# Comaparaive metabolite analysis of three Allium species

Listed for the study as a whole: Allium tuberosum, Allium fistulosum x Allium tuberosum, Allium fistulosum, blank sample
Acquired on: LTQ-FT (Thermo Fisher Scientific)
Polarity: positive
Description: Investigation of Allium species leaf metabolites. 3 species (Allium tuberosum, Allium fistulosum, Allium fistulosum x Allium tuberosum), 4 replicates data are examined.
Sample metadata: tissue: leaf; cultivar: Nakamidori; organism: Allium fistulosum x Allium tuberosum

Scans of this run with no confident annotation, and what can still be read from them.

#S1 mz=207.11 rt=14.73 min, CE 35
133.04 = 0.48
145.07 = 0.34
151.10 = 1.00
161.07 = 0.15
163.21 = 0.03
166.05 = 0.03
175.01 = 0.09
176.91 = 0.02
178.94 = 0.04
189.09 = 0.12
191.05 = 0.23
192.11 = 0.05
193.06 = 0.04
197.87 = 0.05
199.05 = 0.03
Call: Best ion formula, uncertain: C11H15N2O2+. This ion alone may not settle the call.

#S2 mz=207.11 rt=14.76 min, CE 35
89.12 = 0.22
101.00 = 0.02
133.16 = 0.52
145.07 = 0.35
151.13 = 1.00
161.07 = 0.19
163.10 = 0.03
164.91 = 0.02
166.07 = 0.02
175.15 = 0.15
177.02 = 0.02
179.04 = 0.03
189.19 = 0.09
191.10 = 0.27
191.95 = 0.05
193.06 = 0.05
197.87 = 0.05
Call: Best ion formula, uncertain: C11H15N2O2+. This ion alone may not settle the call.

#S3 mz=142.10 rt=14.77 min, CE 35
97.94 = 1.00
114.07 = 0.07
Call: Best ion formula, uncertain: C6H12N3O+. This scan alone may not settle the call.

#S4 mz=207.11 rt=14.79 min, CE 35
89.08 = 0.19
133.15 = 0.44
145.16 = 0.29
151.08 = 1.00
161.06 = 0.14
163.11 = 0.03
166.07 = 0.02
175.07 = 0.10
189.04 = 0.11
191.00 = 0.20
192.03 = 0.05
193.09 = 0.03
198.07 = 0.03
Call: Best ion formula, uncertain: C11H15N2O2+. This ion alone may not settle the call.

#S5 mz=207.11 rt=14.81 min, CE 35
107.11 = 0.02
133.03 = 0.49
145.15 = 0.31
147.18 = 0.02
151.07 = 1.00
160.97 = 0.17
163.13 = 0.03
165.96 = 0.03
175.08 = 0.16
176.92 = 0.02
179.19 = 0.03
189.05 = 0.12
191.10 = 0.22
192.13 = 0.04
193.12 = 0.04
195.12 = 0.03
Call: Best ion formula, uncertain: C11H15N2O2+. This ion alone may not settle the call.

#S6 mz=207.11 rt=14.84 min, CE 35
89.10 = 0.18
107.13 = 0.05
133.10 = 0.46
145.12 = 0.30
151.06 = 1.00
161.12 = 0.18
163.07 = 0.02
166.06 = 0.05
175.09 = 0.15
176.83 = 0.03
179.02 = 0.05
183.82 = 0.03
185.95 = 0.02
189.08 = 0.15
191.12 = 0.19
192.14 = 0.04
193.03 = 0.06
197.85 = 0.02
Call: Best ion formula, uncertain: C11H15N2O2+. This ion alone may not settle the call.

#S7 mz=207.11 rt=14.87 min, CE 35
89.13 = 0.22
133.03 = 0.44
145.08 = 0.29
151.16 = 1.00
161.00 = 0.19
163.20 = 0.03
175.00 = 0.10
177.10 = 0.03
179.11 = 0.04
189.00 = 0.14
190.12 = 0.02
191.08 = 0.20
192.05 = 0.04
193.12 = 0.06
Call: Best ion formula, uncertain: C11H15N2O2+. This ion alone may not settle the call.

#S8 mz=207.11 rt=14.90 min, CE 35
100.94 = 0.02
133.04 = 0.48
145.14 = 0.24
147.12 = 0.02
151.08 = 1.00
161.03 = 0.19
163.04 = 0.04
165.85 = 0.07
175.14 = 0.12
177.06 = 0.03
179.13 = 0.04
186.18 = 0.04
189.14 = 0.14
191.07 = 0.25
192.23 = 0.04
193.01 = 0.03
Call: Best ion formula, uncertain: C11H15N2O2+. This ion alone may not settle the call.

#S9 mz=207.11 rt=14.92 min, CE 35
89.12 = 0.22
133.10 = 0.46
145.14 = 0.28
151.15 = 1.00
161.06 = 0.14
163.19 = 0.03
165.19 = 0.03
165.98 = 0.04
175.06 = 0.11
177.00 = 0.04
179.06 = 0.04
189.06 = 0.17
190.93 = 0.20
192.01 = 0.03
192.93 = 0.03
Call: Best ion formula, uncertain: C11H15N2O2+. This ion alone may not settle the call.

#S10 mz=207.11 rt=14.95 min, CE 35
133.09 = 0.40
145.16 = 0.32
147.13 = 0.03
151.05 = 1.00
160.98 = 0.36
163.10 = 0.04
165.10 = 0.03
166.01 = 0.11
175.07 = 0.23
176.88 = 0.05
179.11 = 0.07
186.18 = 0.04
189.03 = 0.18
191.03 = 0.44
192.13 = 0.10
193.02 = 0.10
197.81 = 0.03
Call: Best ion formula, uncertain: C11H15N2O2+. This ion alone may not settle the call.

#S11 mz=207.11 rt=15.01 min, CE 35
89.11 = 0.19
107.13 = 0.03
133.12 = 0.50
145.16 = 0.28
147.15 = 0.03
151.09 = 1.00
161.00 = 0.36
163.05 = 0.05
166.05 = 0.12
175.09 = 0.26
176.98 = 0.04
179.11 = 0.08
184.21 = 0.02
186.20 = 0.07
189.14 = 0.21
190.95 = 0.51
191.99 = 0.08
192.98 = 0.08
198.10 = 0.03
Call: Best ion formula, uncertain: C11H15N2O2+. This ion alone may not settle the call.

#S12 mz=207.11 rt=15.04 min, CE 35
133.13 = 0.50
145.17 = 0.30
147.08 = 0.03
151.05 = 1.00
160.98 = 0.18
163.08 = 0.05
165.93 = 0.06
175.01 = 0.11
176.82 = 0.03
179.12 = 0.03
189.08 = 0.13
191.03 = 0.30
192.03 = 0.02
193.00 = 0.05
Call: Best ion formula, uncertain: C11H15N2O2+. This ion alone may not settle the call.

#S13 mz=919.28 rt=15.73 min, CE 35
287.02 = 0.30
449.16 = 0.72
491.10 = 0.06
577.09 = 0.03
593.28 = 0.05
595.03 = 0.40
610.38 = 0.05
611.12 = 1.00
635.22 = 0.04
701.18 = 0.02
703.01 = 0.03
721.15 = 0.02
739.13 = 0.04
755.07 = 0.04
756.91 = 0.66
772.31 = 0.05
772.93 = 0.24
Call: Best ion formula, uncertain: C39H51O25+. This scan alone may not settle the call.
Candidates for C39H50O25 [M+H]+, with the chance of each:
0.13 CC1OC(OCC2OC(Oc3c(-c4ccc(O)cc4)oc4cc(OC5OC(CO)C(O)C(O)C5O)cc(O)c4c3=O)C(O)C(OC3OC(CO)C(O)C(O)C3O)C2O)C(O)C(O)C1O
0.05 CC1OC(OCC2OC(OC3C(Oc4c(-c5ccc(O)c(O)c5)oc5cc(OC6OC(C)C(O)C(O)C6O)cc(O)c5c4=O)OC(CO)C(O)C3O)C(O)C(O)C2O)C(O)C(O)C1O
0.03 CC1OC(OCC2OC(Oc3c(-c4ccc(O)cc4)oc4cc(OC5OC(CO)C(O)C(O)C5O)cc(O)c4c3=O)C(O)C(O)C2OC2OC(CO)C(O)C(O)C2O)C(O)C(O)C1O
0.79 none of these

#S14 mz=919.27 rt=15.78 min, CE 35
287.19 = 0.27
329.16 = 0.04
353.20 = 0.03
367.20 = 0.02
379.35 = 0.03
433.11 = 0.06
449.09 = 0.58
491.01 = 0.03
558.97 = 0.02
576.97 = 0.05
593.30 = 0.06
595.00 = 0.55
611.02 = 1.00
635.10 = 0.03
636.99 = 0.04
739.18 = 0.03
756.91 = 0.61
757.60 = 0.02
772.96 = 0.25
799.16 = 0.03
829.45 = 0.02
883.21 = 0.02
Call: Assigned ions: 611.02 C16H19O25+, 593.30 C31H45O11+, 449.09 C24H17O9+. Best ion formula, uncertain: C39H51O25+.

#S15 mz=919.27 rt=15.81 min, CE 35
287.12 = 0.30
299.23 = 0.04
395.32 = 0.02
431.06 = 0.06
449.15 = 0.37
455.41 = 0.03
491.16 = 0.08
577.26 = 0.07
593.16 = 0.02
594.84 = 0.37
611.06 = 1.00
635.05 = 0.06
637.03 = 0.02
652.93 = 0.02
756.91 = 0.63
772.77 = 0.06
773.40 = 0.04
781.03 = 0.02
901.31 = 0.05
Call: Best ion formula, uncertain: C39H51O25+. This scan alone may not settle the call.
Candidates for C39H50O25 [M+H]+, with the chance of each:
0.13 CC1OC(OCC2OC(Oc3c(-c4ccc(O)cc4)oc4cc(OC5OC(CO)C(O)C(O)C5O)cc(O)c4c3=O)C(O)C(OC3OC(CO)C(O)C(O)C3O)C2O)C(O)C(O)C1O
0.05 CC1OC(OCC2OC(OC3C(Oc4c(-c5ccc(O)c(O)c5)oc5cc(OC6OC(C)C(O)C(O)C6O)cc(O)c5c4=O)OC(CO)C(O)C3O)C(O)C(O)C2O)C(O)C(O)C1O
0.03 CC1OC(OCC2OC(Oc3c(-c4ccc(O)cc4)oc4cc(OC5OC(CO)C(O)C(O)C5O)cc(O)c4c3=O)C(O)C(O)C2OC2OC(CO)C(O)C(O)C2O)C(O)C(O)C1O
0.79 none of these

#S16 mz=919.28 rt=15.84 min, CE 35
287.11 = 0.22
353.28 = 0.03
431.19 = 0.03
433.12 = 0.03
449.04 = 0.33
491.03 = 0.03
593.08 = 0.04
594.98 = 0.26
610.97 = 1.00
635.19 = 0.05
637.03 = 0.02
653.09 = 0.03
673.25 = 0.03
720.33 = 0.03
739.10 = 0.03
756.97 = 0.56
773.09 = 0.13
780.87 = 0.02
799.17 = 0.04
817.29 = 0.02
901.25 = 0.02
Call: Best ion formula, uncertain: C39H51O25+. This scan alone may not settle the call.
Candidates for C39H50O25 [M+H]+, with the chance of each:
0.13 CC1OC(OCC2OC(Oc3c(-c4ccc(O)cc4)oc4cc(OC5OC(CO)C(O)C(O)C5O)cc(O)c4c3=O)C(O)C(OC3OC(CO)C(O)C(O)C3O)C2O)C(O)C(O)C1O
0.05 CC1OC(OCC2OC(OC3C(Oc4c(-c5ccc(O)c(O)c5)oc5cc(OC6OC(C)C(O)C(O)C6O)cc(O)c5c4=O)OC(CO)C(O)C3O)C(O)C(O)C2O)C(O)C(O)C1O
0.03 CC1OC(OCC2OC(Oc3c(-c4ccc(O)cc4)oc4cc(OC5OC(CO)C(O)C(O)C5O)cc(O)c4c3=O)C(O)C(O)C2OC2OC(CO)C(O)C(O)C2O)C(O)C(O)C1O
0.79 none of these

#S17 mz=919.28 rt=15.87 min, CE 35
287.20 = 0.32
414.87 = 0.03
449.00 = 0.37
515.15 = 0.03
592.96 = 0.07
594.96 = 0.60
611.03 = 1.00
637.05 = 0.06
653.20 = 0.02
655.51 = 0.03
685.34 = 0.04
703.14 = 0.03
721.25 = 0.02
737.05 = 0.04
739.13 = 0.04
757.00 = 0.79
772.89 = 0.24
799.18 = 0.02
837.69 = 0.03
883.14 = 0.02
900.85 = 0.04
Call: Best ion formula, uncertain: C39H51O25+. This scan alone may not settle the call.

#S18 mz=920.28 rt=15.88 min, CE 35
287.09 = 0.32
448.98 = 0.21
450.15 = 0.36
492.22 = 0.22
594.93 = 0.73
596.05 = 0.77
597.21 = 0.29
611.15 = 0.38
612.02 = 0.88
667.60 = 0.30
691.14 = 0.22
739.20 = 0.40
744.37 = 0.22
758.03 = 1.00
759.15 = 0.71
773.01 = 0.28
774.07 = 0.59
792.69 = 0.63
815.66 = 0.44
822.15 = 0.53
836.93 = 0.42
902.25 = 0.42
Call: Best ion formula, uncertain: C39H51O25+. What was isolated is the M+1 isotope of that ion.

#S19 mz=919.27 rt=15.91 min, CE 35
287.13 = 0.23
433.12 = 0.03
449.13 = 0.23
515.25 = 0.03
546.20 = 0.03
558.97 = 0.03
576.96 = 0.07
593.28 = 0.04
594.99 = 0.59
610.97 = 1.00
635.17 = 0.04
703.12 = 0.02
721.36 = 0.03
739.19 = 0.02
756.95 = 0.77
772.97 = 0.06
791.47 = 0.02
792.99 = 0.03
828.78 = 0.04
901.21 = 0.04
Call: Best ion formula, uncertain: C39H51O25+. This scan alone may not settle the call.

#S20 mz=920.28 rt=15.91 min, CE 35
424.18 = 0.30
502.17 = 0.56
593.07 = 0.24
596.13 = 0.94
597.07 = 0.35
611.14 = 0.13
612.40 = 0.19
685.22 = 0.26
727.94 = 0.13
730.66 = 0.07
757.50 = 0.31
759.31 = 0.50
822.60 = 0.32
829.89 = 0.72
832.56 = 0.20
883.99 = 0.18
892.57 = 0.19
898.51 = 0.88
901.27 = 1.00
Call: Best ion formula, uncertain: C39H51O25+. What was isolated is the M+1 isotope of that ion.

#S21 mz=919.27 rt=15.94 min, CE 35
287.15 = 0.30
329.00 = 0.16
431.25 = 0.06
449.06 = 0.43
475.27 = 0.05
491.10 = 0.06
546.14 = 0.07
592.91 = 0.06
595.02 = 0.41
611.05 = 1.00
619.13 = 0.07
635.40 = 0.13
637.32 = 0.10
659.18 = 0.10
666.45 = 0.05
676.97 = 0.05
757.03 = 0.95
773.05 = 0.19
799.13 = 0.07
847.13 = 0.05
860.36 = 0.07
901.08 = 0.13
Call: Best ion formula, uncertain: C39H51O25+. This scan alone may not settle the call.

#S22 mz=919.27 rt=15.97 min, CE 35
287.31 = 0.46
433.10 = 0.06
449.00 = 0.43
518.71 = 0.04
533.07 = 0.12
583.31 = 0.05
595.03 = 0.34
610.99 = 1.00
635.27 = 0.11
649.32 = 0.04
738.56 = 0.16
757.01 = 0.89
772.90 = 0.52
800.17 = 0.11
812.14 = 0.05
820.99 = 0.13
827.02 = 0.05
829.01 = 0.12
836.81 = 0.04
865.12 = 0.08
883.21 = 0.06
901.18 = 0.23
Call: Best ion formula, uncertain: C39H51O25+. This scan alone may not settle the call.
